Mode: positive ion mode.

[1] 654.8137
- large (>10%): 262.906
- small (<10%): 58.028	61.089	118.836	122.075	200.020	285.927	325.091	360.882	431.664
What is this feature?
Likely inorganic or metal-containing ion. Confidence 0.65.

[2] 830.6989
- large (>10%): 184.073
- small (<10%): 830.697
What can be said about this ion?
Probably PC O-40:1, C48H96NO7P, as [M+H]+. This scan alone may not settle the call. Confidence 0.74.
Fragment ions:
  184.073 C5H15NO4P+
  830.697 precursor

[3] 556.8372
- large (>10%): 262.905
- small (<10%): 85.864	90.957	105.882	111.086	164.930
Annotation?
Likely inorganic or metal-containing ion. Confidence 0.65.

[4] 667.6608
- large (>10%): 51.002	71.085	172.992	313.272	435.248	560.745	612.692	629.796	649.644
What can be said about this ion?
Tentative composition C43H87O4+. Another ion of the same compound would help confirm this. Confidence 0.88.
Fragment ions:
  71.085 C5H11+
  313.272 C19H37O3+
  649.644 C43H85O3+ loss of H2O

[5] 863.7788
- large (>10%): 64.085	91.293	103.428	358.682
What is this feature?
Tentative composition C53H103N2O6+. Another ion of the same compound would help confirm this. Much of the strong signal is not assigned to this ion.

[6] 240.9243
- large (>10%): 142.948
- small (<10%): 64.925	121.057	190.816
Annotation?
Likely inorganic or metal-containing ion. Confidence 0.65.

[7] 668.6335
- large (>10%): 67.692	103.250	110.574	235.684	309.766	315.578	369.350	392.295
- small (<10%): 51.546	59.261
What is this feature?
[M+NH4]+ of CE 18:1, C45H78O2. Confidence 0.95.
Fragment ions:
  369.350 C27H45+

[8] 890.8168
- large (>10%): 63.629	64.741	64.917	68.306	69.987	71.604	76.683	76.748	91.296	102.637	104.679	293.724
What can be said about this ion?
Tentative composition C56H108NO6+. Much of the strong signal is not assigned to this ion.

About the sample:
Organism: Homo sapiens
MS platform: Thermo Q Exactive Orbitrap
Extract: butanol-methanol 1:1
Genotype: empty vector control
Material: prostate cancer cells
Strain: CWR22res
Run details: chromatography: Reversed phase; Acquity CSH C18 (100 x 2.1mm, 1.7um); condition: CWR22res_EV
Dataset: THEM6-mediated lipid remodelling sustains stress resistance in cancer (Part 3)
